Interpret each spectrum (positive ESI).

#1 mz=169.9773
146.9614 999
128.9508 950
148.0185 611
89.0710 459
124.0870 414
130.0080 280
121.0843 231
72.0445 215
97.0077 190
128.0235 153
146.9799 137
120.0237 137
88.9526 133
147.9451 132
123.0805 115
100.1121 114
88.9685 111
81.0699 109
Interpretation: Reads as inorganic or metal-containing ion. This scan alone may not settle the call. Estimated probability 0.78. RT = 0.6 min

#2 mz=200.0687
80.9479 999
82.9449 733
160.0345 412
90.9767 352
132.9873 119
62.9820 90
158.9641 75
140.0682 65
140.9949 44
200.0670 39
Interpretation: Best ion formula, uncertain: C7H15KNO3+. This ion alone may not settle the call. Much of the strong signal is not assigned to this ion. RT = 0.3 min

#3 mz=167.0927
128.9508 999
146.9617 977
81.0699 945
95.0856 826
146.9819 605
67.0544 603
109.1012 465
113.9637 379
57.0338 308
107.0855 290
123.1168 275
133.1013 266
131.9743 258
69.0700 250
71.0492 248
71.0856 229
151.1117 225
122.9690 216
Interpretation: By mass alone: 109.1012 C8H13+, 107.0855 C8H11+, 95.0856 C7H11+, 71.0856 C5H11+. No formula scored well. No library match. RT = 0.2 min

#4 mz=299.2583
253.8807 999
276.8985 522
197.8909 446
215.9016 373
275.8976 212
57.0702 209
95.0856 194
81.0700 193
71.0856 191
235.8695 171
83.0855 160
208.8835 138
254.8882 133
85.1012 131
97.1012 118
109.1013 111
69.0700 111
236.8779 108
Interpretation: Ion formula C18H35O3+; adduct and structure open. Much of the strong signal is not assigned to this ion. RT = 0.2 min

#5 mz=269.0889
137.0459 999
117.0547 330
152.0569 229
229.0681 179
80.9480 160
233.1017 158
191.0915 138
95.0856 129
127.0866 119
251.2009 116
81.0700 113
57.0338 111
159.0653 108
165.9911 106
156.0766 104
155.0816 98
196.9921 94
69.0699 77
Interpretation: [M+H]+ of C10H12N4O5; best candidate, uncertain: Allopurinol riboside, OCC1OC(n2ncc3c(O)ncnc32)C(O)C1O. This scan alone may not settle the call. Estimated probability 0.65. RT = 0.5 min.
Peaks:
  57.0338 C3H5O+
  69.0699 C5H9+
  81.0700 C6H9+
  95.0856 C7H11+
  117.0547 C5H9O3+
  127.0866 C6H11N2O+
  137.0459 C5H5N4O+
  155.0816 C7H11N2O2+
  156.0766 C6H10N3O2+
  159.0653 C7H11O4+
Chance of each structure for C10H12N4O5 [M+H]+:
  Allopurinol riboside, OCC1OC(n2ncc3c(O)ncnc32)C(O)C1O, p=0.65
  Inosine, O=c1nc[nH]c2c1ncn2C1OC(CO)C(O)C1O, p=0.11
  something else, p=0.24

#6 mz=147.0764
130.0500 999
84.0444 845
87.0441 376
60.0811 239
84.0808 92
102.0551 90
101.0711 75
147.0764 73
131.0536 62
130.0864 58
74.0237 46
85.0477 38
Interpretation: Likely Glutamine, NC(=O)CCC(N)C(=O)O (C5H10N2O3, [M+H]+). Likely class: Carboxylic acids and derivatives. Estimated probability 0.87. RT = 0.3 min.
Peaks:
  60.0811 C3H10N+ (loss of C2HNO3)
  74.0237 C2H4NO2+ (loss of C3H7NO)
  84.0444 C4H6NO+ (loss of CH5NO2)
  87.0441 C4H7O2+ (loss of CH4N2O)
  101.0711 C4H9N2O+ (loss of CH2O2)
  102.0551 C4H8NO2+ (loss of CH3NO)
  130.0500 C5H8NO3+ (loss of NH3)
  147.0764 precursor
Chance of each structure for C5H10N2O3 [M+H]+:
  Glutamine, NC(=O)CCC(N)C(=O)O, p=0.87
  something else, p=0.13

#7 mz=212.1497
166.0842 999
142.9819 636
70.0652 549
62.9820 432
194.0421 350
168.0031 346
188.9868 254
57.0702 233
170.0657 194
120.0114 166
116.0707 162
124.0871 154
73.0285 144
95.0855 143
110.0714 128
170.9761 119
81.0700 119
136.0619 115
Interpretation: By mass alone: 124.0871 C6H10N3+, 110.0714 C5H8N3+. No formula scored well. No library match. RT = 0.4 min

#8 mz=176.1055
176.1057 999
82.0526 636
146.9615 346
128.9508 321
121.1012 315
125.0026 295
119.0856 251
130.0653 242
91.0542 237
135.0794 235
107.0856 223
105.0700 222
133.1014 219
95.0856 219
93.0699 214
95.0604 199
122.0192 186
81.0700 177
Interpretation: By mass alone: 133.1014 C10H13+, 130.0653 C9H8N+, 121.1012 C9H13+, 119.0856 C9H11+, 107.0856 C8H11+, 105.0700 C8H9+, 95.0856 C7H11+, 93.0699 C7H9+, 91.0542 C7H7+, 81.0700 C6H9+. Commonly read as 130.0653 (indole methylene), 91.0542 (benzyl or tropylium), though other structures fit. No formula scored well. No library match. RT = 0.2 min

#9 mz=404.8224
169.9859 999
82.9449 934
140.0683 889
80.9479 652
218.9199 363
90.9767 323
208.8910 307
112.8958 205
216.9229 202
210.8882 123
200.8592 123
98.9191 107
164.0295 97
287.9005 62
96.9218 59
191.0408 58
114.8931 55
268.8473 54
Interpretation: Reads as inorganic or metal-containing ion. Estimated probability 0.80. RT = 0.3 min

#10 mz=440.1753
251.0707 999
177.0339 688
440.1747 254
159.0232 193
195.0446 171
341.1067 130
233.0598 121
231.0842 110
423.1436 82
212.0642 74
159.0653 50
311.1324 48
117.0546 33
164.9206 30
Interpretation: C16H27N5NaO8+; most likely C16H27N5O8 as [M+Na]+. No structure assigned. This scan alone may not settle the call. Estimated probability 0.90. RT = 0.6 min.
Peaks:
  159.0653 C7H11O4+
  195.0446 C13H7O2+
  212.0642 C6H11N3NaO4+
  231.0842 C8H16NaO6+
  311.1324 C11H20N4NaO5+
  341.1067 C11H18N4NaO7+ (loss of C5H9NO)
  440.1747 precursor

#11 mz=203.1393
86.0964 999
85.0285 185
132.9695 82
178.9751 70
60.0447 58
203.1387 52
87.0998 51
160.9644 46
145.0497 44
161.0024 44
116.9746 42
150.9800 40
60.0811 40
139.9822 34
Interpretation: Best ion formula, uncertain: C9H19N2O3+. This scan alone may not settle the call. Estimated probability 0.78. RT = 0.6 min.
Peaks:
  60.0447 C2H6NO+
  85.0285 C4H5O2+
  86.0964 C5H12N+
  203.1387 precursor

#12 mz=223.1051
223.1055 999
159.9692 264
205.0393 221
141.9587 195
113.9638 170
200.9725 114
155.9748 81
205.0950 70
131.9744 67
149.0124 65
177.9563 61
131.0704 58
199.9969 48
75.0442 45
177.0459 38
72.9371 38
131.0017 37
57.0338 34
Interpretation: Neutral losses: H2O to 205.0950. By mass alone: 131.0704 C6H11O3+, 75.0442 C3H7O2+, 57.0338 C3H5O+. No formula scored well. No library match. RT = 0.6 min

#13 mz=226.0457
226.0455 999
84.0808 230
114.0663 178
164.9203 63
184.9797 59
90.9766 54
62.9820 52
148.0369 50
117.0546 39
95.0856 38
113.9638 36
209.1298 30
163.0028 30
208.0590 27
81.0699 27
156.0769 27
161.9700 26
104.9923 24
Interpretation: By mass alone: 117.0546 C5H9O3+, 84.0808 C5H10N+. Commonly read as 84.0808 (lysine or pipecolate immonium), though other structures fit. No formula scored well. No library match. RT = 0.5 min

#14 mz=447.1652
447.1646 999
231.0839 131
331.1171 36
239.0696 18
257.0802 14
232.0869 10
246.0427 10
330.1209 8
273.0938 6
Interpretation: No formula scored well. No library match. RT = 0.6 min

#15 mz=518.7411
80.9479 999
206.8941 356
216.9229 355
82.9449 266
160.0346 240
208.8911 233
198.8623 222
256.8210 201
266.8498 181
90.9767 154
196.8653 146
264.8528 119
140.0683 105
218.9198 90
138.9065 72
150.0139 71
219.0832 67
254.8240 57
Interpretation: Reads as inorganic or metal-containing ion. Estimated probability 0.80. RT = 0.3 min

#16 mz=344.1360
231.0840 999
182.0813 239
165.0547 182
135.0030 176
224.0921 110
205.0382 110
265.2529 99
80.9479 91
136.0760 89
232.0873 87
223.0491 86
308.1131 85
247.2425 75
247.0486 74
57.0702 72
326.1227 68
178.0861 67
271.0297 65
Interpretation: C15H22NO8+; most likely C15H21NO8 as [M+H]+. No structure assigned. RT = 0.6 min

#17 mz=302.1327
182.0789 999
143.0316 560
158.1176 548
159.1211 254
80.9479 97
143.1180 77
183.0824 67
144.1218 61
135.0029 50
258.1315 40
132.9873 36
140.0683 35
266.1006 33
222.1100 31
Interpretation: By mass alone: 143.1180 C7H15N2O+. No formula scored well. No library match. RT = 0.4 min

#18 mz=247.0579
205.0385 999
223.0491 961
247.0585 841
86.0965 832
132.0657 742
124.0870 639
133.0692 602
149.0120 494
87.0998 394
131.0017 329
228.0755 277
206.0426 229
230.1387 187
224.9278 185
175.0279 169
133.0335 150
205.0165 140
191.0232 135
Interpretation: By mass alone: 132.0657 C5H10NO3+, 124.0870 C6H10N3+, 86.0965 C5H12N+. Commonly read as 86.0965 (leucine or isoleucine immonium), though other structures fit. No formula scored well. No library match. RT = 0.6 min

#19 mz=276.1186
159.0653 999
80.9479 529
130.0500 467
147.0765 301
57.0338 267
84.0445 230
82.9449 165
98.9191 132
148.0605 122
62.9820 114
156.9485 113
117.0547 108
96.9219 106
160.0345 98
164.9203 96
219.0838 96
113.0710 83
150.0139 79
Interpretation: C10H18N3O6+; most likely C10H17N3O6 as [M+H]+. No structure assigned. Estimated probability 0.89. RT = 0.4 min.
Peaks:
  57.0338 C3H5O+
  84.0445 C4H6NO+
  113.0710 C5H9N2O+
  117.0547 C5H9O3+
  130.0500 C5H8NO3+
  147.0765 C5H11N2O3+
  148.0605 C5H10NO4+
  159.0653 C7H11O4+
  160.0345 C4H6N3O4+
Chance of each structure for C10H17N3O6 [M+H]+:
  gamma-Glutamylglutamine, NC(=O)CCC(NC(=O)CCC(N)C(=O)O)C(=O)O, p=0.09
  Gln-Glu, NC(=O)CCC(N)C(=O)NC(CCC(=O)O)C(=O)O, p=0.06
  something else, p=0.85

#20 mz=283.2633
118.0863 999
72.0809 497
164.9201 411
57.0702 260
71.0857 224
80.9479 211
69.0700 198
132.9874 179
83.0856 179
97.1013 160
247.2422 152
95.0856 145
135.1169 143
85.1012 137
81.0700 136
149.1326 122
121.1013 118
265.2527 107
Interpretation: Ion formula C18H35O2+; adduct and structure open. Much of the strong signal is not assigned to this ion. RT = 0.4 min

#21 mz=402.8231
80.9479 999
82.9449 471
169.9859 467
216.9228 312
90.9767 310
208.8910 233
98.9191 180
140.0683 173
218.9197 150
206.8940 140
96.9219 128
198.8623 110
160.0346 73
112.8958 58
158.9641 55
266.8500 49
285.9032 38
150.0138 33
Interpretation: Reads as inorganic or metal-containing ion. Estimated probability 0.80. RT = 0.3 min

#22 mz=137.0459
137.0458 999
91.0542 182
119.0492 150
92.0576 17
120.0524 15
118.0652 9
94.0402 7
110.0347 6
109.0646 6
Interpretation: Ion formula C5H5N4O+; adduct and structure open. RT = 0.4 min

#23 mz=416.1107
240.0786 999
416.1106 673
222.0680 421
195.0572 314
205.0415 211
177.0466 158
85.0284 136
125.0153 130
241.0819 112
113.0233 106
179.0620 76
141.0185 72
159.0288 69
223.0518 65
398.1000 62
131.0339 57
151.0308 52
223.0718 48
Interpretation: C18H23ClNO8+; most likely C18H22ClNO8 as [M+H]+. No structure assigned. Likely class: Organooxygen compounds. Estimated probability 0.84. RT = 0.5 min.
Peaks:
  85.0284 C4H5O2+
  113.0233 C5H5O3+
  125.0153 C7H6Cl+
  131.0339 C5H7O4+
  141.0185 C6H5O4+
  151.0308 C9H8Cl+
  159.0288 C6H7O5+
  177.0466 C11H10Cl+
  179.0620 C11H12Cl+
  195.0572 C11H12ClO+
  205.0415 C12H10ClO+
  222.0680 C12H13ClNO+
  223.0518 C12H12ClO2+
  240.0786 C12H15ClNO2+
  398.1000 C18H21ClNO7+ (loss of H2O)
  416.1106 precursor
Chance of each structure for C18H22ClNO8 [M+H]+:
  NC1(c2ccccc2Cl)CCCC(OC2OC(C(=O)O)C(O)C(O)C2O)C1=O (in silico), p=0.19
  something else, p=0.81

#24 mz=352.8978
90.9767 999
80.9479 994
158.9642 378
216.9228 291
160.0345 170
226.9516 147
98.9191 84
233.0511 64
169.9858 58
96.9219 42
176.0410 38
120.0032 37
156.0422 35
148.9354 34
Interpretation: Reads as inorganic or metal-containing ion. Estimated probability 0.80. RT = 0.3 min

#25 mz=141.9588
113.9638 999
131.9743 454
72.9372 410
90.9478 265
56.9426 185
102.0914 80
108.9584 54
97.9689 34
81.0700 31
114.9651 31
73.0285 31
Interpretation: Reads as inorganic or metal-containing ion. Estimated probability 0.80. RT = 0.2 min

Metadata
Organism: Baboon
MS platform: Q Exactive
Preparation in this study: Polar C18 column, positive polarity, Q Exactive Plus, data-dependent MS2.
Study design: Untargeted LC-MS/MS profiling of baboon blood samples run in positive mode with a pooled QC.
Material: blood
Method: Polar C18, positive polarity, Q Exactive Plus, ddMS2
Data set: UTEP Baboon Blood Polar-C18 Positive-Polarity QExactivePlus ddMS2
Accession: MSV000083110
